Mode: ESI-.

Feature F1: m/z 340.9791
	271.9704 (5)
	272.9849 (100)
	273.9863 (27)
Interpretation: Reads as inorganic or metal-containing ion. CE 35.
